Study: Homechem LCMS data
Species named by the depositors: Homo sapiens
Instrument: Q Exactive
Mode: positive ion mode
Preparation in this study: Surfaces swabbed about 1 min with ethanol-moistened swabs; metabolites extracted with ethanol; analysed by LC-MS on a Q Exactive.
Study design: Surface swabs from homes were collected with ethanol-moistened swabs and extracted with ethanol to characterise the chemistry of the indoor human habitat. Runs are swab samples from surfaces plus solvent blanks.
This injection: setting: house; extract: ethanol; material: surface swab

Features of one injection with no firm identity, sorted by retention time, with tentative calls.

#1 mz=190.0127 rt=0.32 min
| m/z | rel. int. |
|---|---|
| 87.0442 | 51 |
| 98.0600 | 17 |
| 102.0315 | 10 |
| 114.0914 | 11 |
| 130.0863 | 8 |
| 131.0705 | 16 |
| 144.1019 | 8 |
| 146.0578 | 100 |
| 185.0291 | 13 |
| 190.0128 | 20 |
No confident formula. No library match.

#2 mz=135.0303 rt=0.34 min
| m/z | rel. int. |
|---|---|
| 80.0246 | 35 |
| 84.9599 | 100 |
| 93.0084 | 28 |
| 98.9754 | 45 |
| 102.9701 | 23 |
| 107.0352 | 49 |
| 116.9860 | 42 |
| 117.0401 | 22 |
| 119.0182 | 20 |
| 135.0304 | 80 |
Ion formula probably C5H3N4O+. This ion alone may not settle the call.

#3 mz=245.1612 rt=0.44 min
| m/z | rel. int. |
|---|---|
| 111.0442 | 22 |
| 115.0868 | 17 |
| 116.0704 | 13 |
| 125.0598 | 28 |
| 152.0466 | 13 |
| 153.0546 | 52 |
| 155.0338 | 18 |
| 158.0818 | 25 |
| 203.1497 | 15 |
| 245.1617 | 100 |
Losses from the precursor: C2H2O to 203.1497. By mass alone: 158.0818 C7H12NO3+, 116.0704 C5H10NO2+, 115.0868 C5H11N2O+. No confident formula. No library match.

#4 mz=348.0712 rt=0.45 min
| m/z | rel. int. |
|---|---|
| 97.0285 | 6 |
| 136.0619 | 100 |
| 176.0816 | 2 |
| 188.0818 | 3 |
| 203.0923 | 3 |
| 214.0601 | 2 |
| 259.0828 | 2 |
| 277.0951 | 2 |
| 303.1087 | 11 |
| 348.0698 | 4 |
By mass alone: 136.0619 C5H6N5+, 97.0285 C5H5O2+. Candidate ion formulas, none certain: C10H15N5O7P+, score 0.16. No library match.

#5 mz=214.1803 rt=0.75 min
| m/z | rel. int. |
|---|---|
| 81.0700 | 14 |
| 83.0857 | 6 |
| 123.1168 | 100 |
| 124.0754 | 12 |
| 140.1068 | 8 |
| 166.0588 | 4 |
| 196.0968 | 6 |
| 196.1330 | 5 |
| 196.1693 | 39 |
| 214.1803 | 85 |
Likely formula C12H23NO2 ([M+H]+, ion C12H24NO2+).
Fragment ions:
81.0700 C6H9+ loss of C6H15NO2
83.0857 C6H11+ loss of C6H13NO2
123.1168 C9H15+ loss of C3H9NO2
140.1068 C8H14NO+ loss of C4H10O
196.1693 C12H22NO+ loss of H2O
214.1803 C12H24NO2+ precursor

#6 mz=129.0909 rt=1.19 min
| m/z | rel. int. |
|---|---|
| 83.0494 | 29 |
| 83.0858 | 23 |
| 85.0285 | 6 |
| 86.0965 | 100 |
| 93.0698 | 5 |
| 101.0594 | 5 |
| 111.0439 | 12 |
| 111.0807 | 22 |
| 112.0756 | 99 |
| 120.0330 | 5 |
Losses from the precursor: H2O to 111.0807, CH2O2 to 83.0858, C2H6O to 83.0494. By mass alone: 111.0807 C7H11O+, 85.0285 C4H5O2+, 83.0858 C6H11+, 83.0494 C5H7O+. No confident formula. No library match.

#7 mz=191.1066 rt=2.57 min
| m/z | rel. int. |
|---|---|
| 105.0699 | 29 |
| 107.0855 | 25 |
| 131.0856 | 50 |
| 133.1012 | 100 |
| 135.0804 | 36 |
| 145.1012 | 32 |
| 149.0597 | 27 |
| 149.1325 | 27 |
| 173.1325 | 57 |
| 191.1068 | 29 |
Likely formula C12H14O2 ([M+H]+, ion C12H15O2+).
Fragment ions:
105.0699 C8H9+ loss of C4H6O2
107.0855 C8H11+ loss of C4H4O2
131.0856 C10H11+ loss of C2H4O2
133.1012 C10H13+ loss of C2H2O2
135.0804 C9H11O+ loss of C3H4O
145.1012 C11H13+ loss of CH2O2
149.0597 C9H9O2+ loss of C3H6
191.1068 C12H15O2+ precursor
Possible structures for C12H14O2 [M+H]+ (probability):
Ligustilide, CCCC=C1OC(=O)C2=C1CCC=C2 (20%)
something else (80%)

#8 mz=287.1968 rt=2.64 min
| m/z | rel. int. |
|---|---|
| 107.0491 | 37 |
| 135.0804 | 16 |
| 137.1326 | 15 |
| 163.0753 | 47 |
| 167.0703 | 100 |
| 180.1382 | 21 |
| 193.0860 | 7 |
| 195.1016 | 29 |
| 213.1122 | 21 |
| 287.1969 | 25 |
Ion formula probably C14H27N2O4+. This scan alone may not settle the call.

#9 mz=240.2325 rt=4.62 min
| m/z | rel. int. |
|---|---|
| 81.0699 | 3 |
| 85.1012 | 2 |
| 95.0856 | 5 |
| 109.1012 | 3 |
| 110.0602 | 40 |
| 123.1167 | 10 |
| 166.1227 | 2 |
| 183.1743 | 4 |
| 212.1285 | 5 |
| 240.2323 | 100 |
Ion formula probably C15H30NO+.

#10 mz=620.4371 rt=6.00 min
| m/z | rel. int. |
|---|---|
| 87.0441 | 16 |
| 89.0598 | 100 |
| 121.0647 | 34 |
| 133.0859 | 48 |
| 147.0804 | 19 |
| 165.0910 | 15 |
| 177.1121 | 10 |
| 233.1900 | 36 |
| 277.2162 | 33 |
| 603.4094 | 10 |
[M+NH4]+ of C32H58O10; best candidate, uncertain: Igepal CA, CC(C)(C)CC(C)(C)c1ccc(OCCOCCOCCOCCOCCOCCOCCOCCOCCO)cc1. Class: Benzene and substituted derivatives.
Fragment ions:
87.0441 C4H7O2+
89.0598 C4H9O2+
121.0647 C8H9O+
133.0859 C6H13O3+
147.0804 C10H11O+
165.0910 C10H13O2+
177.1121 C8H17O4+
233.1900 C16H25O+
277.2162 C18H29O2+
603.4094 C32H59O10+ loss of NH3
Possible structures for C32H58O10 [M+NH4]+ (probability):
Igepal CA, CC(C)(C)CC(C)(C)c1ccc(OCCOCCOCCOCCOCCOCCOCCOCCOCCO)cc1 (54%)
CCCCCCCCc1ccc(OCCOCCOCCOCCOCCOCCOCCOCCOCCO)cc1 (13%)
something else (33%)

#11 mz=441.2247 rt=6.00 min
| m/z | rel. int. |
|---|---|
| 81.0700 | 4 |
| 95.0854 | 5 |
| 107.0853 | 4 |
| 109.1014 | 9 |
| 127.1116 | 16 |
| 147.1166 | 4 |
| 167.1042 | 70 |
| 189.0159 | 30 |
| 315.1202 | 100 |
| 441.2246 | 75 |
Likely formula C24H34O6 ([M+Na]+, ion C24H34NaO6+).
Fragment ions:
81.0700 C6H9+
95.0854 C7H11+
107.0853 C8H11+
109.1014 C8H13+
127.1116 C8H15O+
167.1042 C8H16NaO2+
189.0159 C8H6NaO4+
315.1202 C16H20NaO5+ loss of C8H14O
441.2246 C24H34NaO6+ precursor
Possible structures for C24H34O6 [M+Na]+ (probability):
bis(2-ethyl-5-oxohexyl) benzene-1,2-dicarboxylate, CCC(CCC(C)=O)COC(=O)c1ccccc1C(=O)OCC(CC)CCC(C)=O (46%)
dioctanoyl benzene-1,2-dicarboxylate, CCCCCCCC(=O)OC(=O)c1ccccc1C(=O)OC(=O)CCCCCCC (5%)
bis(2-ethylhexanoyl) benzene-1,2-dicarboxylate, CCCCC(CC)C(=O)OC(=O)c1ccccc1C(=O)OC(=O)C(CC)CCCC (4%)
something else (45%)
